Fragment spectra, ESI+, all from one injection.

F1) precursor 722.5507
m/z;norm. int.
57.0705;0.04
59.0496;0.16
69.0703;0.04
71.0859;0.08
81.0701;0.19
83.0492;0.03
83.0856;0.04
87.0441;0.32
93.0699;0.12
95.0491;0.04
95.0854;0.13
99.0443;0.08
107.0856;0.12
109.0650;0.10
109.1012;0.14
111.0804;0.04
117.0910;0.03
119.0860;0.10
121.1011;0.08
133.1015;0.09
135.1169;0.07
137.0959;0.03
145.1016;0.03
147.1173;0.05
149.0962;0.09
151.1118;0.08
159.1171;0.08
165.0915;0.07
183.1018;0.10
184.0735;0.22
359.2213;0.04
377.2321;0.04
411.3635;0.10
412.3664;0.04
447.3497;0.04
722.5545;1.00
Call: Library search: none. No formula scored well. Fragments with one fitting formula: 159.1171 C12H15+, 147.1173 C11H15+, 145.1016 C11H13+, 119.0860 C9H11+, 109.1012 C8H13+, 109.0650 C7H9O+, 107.0856 C8H11+, 99.0443 C5H7O2+, 95.0854 C7H11+, 93.0699 C7H9+, 87.0441 C4H7O2+, 83.0856 C6H11+, 83.0492 C5H7O+, 81.0701 C6H9+, 71.0859 C5H11+, 69.0703 C5H9+, 59.0496 C3H7O+, 57.0705 C4H9+. RT = 402 s

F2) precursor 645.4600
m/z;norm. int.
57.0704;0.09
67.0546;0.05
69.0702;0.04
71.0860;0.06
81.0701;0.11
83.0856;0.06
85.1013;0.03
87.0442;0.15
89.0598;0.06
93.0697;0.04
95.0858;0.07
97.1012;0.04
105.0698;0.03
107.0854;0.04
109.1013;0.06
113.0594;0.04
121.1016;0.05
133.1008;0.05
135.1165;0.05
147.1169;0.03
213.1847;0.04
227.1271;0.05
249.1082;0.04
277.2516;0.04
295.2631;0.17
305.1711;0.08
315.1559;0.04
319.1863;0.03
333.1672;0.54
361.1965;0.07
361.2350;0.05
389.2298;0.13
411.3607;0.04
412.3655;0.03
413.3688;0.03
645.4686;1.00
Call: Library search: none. No formula scored well. Fragments with one fitting formula: 147.1169 C11H15+, 109.1013 C8H13+, 107.0854 C8H11+, 105.0698 C8H9+, 97.1012 C7H13+, 95.0858 C7H11+, 93.0697 C7H9+, 89.0598 C4H9O2+, 87.0442 C4H7O2+, 85.1013 C6H13+, 83.0856 C6H11+, 81.0701 C6H9+, 71.0860 C5H11+, 69.0702 C5H9+, 67.0546 C5H7+, 57.0704 C4H9+. RT = 402 s

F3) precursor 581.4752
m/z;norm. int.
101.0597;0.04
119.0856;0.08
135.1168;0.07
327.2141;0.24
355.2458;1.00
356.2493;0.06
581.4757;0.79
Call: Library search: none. Formula candidates: C33H66NaO6+ (score 0.13, explains 95%). Fragments with one fitting formula: 119.0856 C9H11+. RT = 403 s

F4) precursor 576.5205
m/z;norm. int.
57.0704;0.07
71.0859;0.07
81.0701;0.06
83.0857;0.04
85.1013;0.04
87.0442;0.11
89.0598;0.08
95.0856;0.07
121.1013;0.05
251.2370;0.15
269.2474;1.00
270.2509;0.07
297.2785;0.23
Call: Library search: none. Formula candidates: C33H70NO6+ (score 0.79, explains 93%). Top candidate: [M+NH4]+ of C33H66O6. Assuming C33H70NO6+: fragment formulas: 297.2785 C19H37O2+, 269.2474 C17H33O2+, 251.2370 C17H31O+, 95.0856 C7H11+, 87.0442 C4H7O2+, 85.1013 C6H13+, 83.0857 C6H11+, 81.0701 C6H9+, 71.0859 C5H11+, 57.0704 C4H9+. RT = 403 s

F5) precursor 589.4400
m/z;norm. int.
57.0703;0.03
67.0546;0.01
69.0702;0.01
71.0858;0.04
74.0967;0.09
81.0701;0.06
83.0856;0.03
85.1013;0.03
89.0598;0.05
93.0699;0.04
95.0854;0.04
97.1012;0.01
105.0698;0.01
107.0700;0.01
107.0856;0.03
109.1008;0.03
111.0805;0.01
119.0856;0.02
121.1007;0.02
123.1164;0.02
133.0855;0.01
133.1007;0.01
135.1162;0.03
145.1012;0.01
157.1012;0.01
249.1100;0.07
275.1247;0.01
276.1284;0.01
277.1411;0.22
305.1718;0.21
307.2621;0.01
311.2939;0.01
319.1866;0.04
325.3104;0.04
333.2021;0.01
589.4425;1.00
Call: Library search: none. No formula scored well. Fragments with one fitting formula: 123.1164 C9H15+, 119.0856 C9H11+, 109.1008 C8H13+, 107.0856 C8H11+, 97.1012 C7H13+, 95.0854 C7H11+, 93.0699 C7H9+, 89.0598 C4H9O2+, 85.1013 C6H13+, 83.0856 C6H11+, 81.0701 C6H9+, 74.0967 C4H12N+, 71.0858 C5H11+, 69.0702 C5H9+, 67.0546 C5H7+, 57.0703 C4H9+. RT = 404 s

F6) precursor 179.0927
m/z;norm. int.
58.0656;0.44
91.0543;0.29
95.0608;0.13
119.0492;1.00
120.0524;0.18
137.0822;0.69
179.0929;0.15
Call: Composition C8H11N4O+; not identified further. Confidence 0.99. RT = 404 s.
Assigned peaks: m/z 58.0656 C3H8N+ (C5H3N3O lost); m/z 95.0608 C5H7N2+ (C3H4N2O lost); m/z 137.0822 C6H9N4+ (C2H2O lost); m/z 179.0929 C8H11N4O+ precursor

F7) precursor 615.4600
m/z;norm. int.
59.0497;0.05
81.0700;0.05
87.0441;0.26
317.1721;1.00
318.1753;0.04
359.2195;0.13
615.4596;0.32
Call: Tentative composition C36H64NaO6+. The call may need more than this one scan. Confidence 0.53. RT = 404 s.
Assigned peaks: m/z 59.0497 C3H7O+; m/z 81.0700 C6H9+; m/z 87.0441 C4H7O2+; m/z 317.1721 C17H26NaO4+; m/z 359.2195 C20H32NaO4+; m/z 615.4596 C36H64NaO6+ precursor

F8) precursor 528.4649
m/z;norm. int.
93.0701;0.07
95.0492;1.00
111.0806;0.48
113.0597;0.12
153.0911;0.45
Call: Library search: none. Formula candidates: C31H62NO5+ (score 0.46, explains 92%). Fragments with one fitting formula: 93.0701 C7H9+. RT = 404 s

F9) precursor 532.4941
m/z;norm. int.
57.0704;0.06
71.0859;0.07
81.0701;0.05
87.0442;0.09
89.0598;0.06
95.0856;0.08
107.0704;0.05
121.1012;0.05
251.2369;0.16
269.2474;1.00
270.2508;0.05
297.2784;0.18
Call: Tentative composition C31H66NO5+. This ion alone may not settle the call. Confidence 0.66. RT = 405 s.
Assigned peaks: m/z 57.0704 C4H9+; m/z 71.0859 C5H11+; m/z 81.0701 C6H9+; m/z 87.0442 C4H7O2+; m/z 95.0856 C7H11+; m/z 107.0704 C4H11O3+; m/z 251.2369 C17H31O+; m/z 269.2474 C17H33O2+

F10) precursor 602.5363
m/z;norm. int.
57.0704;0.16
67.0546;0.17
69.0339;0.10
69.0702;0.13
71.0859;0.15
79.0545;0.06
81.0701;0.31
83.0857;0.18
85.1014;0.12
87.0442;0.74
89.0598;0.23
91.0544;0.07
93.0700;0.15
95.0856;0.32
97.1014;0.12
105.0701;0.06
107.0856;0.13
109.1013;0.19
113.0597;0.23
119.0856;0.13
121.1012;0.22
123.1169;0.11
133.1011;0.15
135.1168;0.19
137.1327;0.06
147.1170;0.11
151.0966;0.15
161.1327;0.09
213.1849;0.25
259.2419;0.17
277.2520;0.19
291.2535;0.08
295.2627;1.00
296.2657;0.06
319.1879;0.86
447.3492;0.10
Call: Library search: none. No formula scored well. Fragments with one fitting formula: 161.1327 C12H17+, 147.1170 C11H15+, 137.1327 C10H17+, 123.1169 C9H15+, 119.0856 C9H11+, 109.1013 C8H13+, 107.0856 C8H11+, 105.0701 C8H9+, 97.1014 C7H13+, 95.0856 C7H11+, 93.0700 C7H9+, 91.0544 C7H7+, 89.0598 C4H9O2+, 87.0442 C4H7O2+, 85.1014 C6H13+, 83.0857 C6H11+, 81.0701 C6H9+, 79.0545 C6H7+, 71.0859 C5H11+, 69.0702 C5H9+, 69.0339 C4H5O+, 67.0546 C5H7+, 57.0704 C4H9+. RT = 405 s

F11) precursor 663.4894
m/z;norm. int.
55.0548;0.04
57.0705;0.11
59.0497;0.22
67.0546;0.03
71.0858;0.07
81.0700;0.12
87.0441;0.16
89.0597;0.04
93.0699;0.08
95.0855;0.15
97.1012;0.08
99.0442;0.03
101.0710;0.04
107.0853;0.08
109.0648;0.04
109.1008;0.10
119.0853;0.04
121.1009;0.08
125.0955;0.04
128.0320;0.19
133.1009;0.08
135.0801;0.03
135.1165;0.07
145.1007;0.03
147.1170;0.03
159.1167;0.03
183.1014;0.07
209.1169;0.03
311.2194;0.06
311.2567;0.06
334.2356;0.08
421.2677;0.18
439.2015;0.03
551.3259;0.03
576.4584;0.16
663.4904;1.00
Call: Tentative composition C36H68N2NaO7+. This ion alone may not settle the call. Confidence 0.59. RT = 406 s.
Assigned peaks: m/z 55.0548 C4H7+; m/z 57.0705 C4H9+; m/z 59.0497 C3H7O+; m/z 67.0546 C5H7+; m/z 71.0858 C5H11+; m/z 81.0700 C6H9+; m/z 87.0441 C4H7O2+; m/z 93.0699 C7H9+; m/z 95.0855 C7H11+; m/z 97.1012 C7H13+; m/z 99.0442 C5H7O2+; m/z 101.0710 C4H9N2O+; m/z 107.0853 C8H11+; m/z 109.0648 C7H9O+; m/z 109.1008 C8H13+; m/z 119.0853 C9H11+; m/z 125.0955 C8H13O+; m/z 128.0320 C3H7NNaO3+; m/z 135.0801 C9H11O+; m/z 145.1007 C11H13+; m/z 147.1170 C11H15+; m/z 159.1167 C12H15+; m/z 183.1014 C10H15O3+; m/z 209.1169 C12H17O3+; m/z 334.2356 C18H33NNaO3+; m/z 421.2677 C21H38N2NaO5+; m/z 576.4584 C33H63NNaO5+ (C3H5NO2 lost); m/z 663.4904 C36H68N2NaO7+ precursor

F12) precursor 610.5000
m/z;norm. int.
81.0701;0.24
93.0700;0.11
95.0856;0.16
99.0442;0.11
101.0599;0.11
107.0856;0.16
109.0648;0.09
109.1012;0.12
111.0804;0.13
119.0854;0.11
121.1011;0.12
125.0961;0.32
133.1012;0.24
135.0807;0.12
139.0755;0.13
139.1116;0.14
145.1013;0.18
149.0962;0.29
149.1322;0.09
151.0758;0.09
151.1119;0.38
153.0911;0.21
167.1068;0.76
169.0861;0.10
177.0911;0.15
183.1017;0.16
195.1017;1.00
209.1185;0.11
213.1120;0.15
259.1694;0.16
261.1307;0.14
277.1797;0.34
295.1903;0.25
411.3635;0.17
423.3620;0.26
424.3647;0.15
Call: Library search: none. No formula scored well. Fragments with one fitting formula: 149.1322 C11H17+, 145.1013 C11H13+, 135.0807 C9H11O+, 119.0854 C9H11+, 109.1012 C8H13+, 107.0856 C8H11+, 101.0599 C5H9O2+, 99.0442 C5H7O2+, 95.0856 C7H11+, 93.0700 C7H9+, 81.0701 C6H9+. RT = 406 s

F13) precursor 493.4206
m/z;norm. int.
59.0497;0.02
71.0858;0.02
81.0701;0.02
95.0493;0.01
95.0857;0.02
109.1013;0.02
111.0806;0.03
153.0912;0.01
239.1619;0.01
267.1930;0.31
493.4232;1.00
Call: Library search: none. No formula scored well. Fragments with one fitting formula: 111.0806 C7H11O+, 109.1013 C8H13+, 95.0857 C7H11+, 81.0701 C6H9+, 71.0858 C5H11+, 59.0497 C3H7O+. RT = 406 s

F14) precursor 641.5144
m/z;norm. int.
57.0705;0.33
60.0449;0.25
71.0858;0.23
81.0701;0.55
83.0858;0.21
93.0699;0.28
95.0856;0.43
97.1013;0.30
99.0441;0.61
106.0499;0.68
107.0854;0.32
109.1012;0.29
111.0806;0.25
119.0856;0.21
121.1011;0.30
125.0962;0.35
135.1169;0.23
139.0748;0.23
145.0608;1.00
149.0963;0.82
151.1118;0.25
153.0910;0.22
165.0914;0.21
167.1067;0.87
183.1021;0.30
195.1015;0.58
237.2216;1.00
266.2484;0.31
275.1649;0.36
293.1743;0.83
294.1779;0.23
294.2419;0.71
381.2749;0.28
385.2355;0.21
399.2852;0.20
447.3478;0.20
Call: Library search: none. No formula scored well. Fragments with one fitting formula: 149.0963 C10H13O+, 145.0608 C5H9N2O3+, 119.0856 C9H11+, 109.1012 C8H13+, 107.0854 C8H11+, 106.0499 C3H8NO3+, 97.1013 C7H13+, 95.0856 C7H11+, 93.0699 C7H9+, 83.0858 C6H11+, 81.0701 C6H9+, 71.0858 C5H11+, 60.0449 C2H6NO+, 57.0705 C4H9+. RT = 407 s

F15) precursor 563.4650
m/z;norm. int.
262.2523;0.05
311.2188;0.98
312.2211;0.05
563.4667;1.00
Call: Tentative composition C33H64NaO5+. This ion alone may not settle the call. Confidence 0.68. RT = 408 s.
Assigned peaks: m/z 311.2188 C16H32NaO4+; m/z 563.4667 C33H64NaO5+ precursor

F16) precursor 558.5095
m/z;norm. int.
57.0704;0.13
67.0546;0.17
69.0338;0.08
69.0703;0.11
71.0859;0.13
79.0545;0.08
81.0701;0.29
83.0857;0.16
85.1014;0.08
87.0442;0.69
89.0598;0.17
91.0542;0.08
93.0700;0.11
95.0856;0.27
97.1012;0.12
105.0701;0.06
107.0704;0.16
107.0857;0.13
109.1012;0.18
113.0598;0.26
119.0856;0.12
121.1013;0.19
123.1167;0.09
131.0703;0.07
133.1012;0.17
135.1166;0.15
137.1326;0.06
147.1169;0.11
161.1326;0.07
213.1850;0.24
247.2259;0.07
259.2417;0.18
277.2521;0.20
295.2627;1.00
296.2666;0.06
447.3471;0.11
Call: Tentative composition C33H68NO5+. Confidence 0.56. RT = 408 s.
Assigned peaks: m/z 57.0704 C4H9+; m/z 67.0546 C5H7+; m/z 69.0338 C4H5O+; m/z 69.0703 C5H9+; m/z 71.0859 C5H11+; m/z 79.0545 C6H7+; m/z 81.0701 C6H9+; m/z 83.0857 C6H11+; m/z 85.1014 C6H13+; m/z 87.0442 C4H7O2+; m/z 91.0542 C7H7+; m/z 93.0700 C7H9+; m/z 95.0856 C7H11+; m/z 97.1012 C7H13+; m/z 105.0701 C8H9+; m/z 107.0704 C4H11O3+; m/z 107.0857 C8H11+; m/z 109.1012 C8H13+; m/z 113.0598 C6H9O2+; m/z 119.0856 C9H11+; m/z 123.1167 C9H15+; m/z 131.0703 C6H11O3+; m/z 137.1326 C10H17+; m/z 147.1169 C11H15+; m/z 161.1326 C12H17+; m/z 213.1850 C13H25O2+; m/z 247.2259 C14H31O3+; m/z 259.2417 C19H31+; m/z 277.2521 C19H33O+; m/z 295.2627 C19H35O2+

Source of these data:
Organism: Homo sapiens
Acquired on: Q Exactive
Method: C18 positive ESI, Q Exactive
Material: oral cavity
Extract: ethanol-water (9:1)
Clinical group: healthy
Dataset: Amerindians UrbanizationGradient
Tags: feces, urine, skin, urban
Repository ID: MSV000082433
